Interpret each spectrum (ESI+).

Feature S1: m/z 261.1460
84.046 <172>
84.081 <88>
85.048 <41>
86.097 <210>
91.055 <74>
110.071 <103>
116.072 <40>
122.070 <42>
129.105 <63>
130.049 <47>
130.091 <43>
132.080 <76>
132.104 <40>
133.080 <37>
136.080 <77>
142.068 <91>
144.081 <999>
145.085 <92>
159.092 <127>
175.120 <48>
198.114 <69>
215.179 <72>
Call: Tentative composition C11H21N2O5+. This scan alone may not settle the call. Confidence 0.51. Retention 2.4 min.
Assigned peaks: 84.081 C5H10N+ (loss of C6H11NO5); 86.097 C5H12N+ (loss of C6H9NO5); 91.055 C7H7+ (loss of C4H14N2O5); 130.049 C5H8NO3+ (loss of C6H13NO2); 132.080 C9H10N+ (loss of C2H11NO5); 144.081 C10H10N+ (loss of CH11NO5); 159.092 C10H11N2+ (loss of CH10O5); 198.114 C10H16NO3+ (loss of CH5NO2)

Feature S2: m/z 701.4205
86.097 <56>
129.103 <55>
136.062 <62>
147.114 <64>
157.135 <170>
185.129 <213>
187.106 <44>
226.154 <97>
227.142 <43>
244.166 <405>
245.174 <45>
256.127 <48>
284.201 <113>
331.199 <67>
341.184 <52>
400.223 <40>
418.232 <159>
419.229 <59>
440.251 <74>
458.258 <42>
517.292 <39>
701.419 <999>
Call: By mass alone: 129.103 C6H13N2O+, 86.097 C5H12N+. Formula: undetermined. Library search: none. Retention 2.6 min.

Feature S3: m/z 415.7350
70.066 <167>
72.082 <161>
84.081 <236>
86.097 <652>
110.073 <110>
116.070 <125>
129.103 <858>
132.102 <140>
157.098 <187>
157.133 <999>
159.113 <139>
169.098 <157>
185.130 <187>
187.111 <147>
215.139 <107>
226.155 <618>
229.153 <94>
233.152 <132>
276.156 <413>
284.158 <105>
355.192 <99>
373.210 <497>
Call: By mass alone: 159.113 C7H15N2O2+, 132.102 C6H14NO2+, 129.103 C6H13N2O+, 116.070 C5H10NO2+, 86.097 C5H12N+, 84.081 C5H10N+, 70.066 C4H8N+. Possible markers: 86.097 (leucine or isoleucine immonium), 84.081 (lysine or pipecolate immonium), 70.066 (proline immonium). Formula: undetermined. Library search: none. Retention 2.7 min.

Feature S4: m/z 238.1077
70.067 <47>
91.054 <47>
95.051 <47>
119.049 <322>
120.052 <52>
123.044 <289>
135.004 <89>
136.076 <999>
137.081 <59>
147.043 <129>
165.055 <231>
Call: [M+H]+ of C12H15NO4; best candidate, uncertain: 3-(4-hydroxyphenyl)-2-(propanoylamino)propanoic acid, CCC(=O)NC(Cc1ccc(O)cc1)C(=O)O. Class: Carboxylic acids and derivatives. Confidence 0.63. Retention 2.8 min.
Possible structures for C12H15NO4 [M+H]+ (probability): 3-(4-hydroxyphenyl)-2-(propanoylamino)propanoic acid, CCC(=O)NC(Cc1ccc(O)cc1)C(=O)O (0.63); none of these (0.37)
Assigned peaks: 91.054 C7H7+ (loss of C5H9NO4); 119.049 C8H7O+ (loss of C4H9NO3); 123.044 C7H7O2+ (loss of C5H9NO2); 136.076 C8H10NO+ (loss of C4H6O3); 165.055 C9H9O3+ (loss of C3H7NO)

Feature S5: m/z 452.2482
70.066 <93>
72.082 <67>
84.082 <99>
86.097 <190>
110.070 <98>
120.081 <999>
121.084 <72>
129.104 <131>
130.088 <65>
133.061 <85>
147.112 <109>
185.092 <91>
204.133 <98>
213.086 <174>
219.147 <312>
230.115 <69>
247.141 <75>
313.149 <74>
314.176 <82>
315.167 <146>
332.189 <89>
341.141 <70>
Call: By mass alone: 120.081 C8H10N+, 86.097 C5H12N+, 84.082 C5H10N+, 72.082 C4H10N+. Possible markers: 120.081 (phenylalanine immonium), 86.097 (leucine or isoleucine immonium). Formula: undetermined. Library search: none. Retention 3.3 min.

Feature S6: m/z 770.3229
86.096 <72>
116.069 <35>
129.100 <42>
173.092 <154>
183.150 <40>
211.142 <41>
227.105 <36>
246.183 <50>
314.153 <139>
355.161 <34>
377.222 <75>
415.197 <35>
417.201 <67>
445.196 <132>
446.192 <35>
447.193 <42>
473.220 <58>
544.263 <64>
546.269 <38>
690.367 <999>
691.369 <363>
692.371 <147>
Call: Neutral losses: SO3 to 690.367. By mass alone: 173.092 C7H13N2O3+, 86.096 C5H12N+. Formula: undetermined. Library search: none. Retention 3.3 min.

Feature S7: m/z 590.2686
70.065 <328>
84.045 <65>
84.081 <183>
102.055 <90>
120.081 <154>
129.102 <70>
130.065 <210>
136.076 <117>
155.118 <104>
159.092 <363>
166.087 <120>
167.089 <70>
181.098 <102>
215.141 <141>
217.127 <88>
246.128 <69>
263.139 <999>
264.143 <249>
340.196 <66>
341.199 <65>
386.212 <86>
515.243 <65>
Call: By mass alone: 159.092 C10H11N2+, 155.118 C8H15N2O+, 136.076 C8H10NO+, 130.065 C9H8N+, 120.081 C8H10N+, 102.055 C4H8NO2+, 84.081 C5H10N+, 84.045 C4H6NO+, 70.065 C4H8N+. Possible markers: 159.092 (tryptophan immonium), 130.065 (indole methylene), 120.081 (phenylalanine immonium). Formula: undetermined. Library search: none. Retention 3.7 min.

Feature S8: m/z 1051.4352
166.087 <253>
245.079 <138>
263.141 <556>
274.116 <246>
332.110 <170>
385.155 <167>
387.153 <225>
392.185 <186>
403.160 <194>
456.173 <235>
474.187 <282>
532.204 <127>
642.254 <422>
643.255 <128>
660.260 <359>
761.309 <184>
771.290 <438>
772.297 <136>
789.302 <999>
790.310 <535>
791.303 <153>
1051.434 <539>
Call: By mass alone: 166.087 C9H12NO2+. Formula: undetermined. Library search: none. Retention 3.9 min.

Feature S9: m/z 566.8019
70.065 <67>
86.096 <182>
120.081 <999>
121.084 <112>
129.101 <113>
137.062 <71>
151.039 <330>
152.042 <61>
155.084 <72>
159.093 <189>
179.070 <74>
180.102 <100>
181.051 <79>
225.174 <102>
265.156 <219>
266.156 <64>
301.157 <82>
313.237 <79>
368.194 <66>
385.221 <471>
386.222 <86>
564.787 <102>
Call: By mass alone: 120.081 C8H10N+, 70.065 C4H8N+. Possible markers: 120.081 (phenylalanine immonium). Formula: undetermined. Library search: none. Retention 3.9 min.

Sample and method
Sample origin: Acinonyx jubatus
Mass spectrometer: maXis
Material: feces
Health: healthy
Time: DAY 18
Method: C18 positive ESI maXis
Study: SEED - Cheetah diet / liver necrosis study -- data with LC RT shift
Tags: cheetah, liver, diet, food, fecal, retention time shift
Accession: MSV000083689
